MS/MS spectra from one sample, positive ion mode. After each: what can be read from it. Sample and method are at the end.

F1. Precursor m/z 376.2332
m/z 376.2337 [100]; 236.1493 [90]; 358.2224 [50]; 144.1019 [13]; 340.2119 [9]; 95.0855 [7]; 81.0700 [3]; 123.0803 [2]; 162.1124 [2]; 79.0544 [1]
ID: Tentatively the lipid LDGTS 8:1;O (C18H33NO7, [M+H]+). Confidence 0.66. tR 3.7 min.
Assigned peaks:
376.2337 = C18H34NO7+ (precursor)
358.2224 = C18H32NO6+
340.2119 = C18H30NO5+
236.1493 = C10H22NO5+
144.1019 = C7H14NO2+
95.0855 = C7H11+

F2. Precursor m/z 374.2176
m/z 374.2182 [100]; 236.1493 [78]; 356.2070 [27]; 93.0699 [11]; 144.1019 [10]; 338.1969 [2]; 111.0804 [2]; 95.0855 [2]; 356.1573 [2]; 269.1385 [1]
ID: Tentatively the lipid LDGTS 8:2;O (C18H31NO7, [M+H]+). Confidence 0.53. tR 3.7 min.
Assigned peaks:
374.2182 = C18H32NO7+ (precursor)
356.2070 = C18H30NO6+
236.1493 = C10H22NO5+
144.1019 = C7H14NO2+
93.0699 = C7H9+

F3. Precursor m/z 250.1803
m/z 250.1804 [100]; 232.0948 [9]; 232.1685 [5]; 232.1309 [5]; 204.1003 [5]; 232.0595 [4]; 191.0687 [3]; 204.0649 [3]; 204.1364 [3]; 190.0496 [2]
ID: Best ion formula, uncertain: C15H24NO2+. This scan alone may not settle the call. tR 3.7 min.

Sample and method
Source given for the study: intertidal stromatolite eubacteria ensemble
Acquired on: Q Exactive
Study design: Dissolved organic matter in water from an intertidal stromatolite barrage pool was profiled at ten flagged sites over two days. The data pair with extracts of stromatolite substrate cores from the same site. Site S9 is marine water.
Sample: method: C18 reverse phase, positive ESI, Q Exactive; setting: stromatolite barrage pool; material: pool water (dissolved organic matter); site: S6
Data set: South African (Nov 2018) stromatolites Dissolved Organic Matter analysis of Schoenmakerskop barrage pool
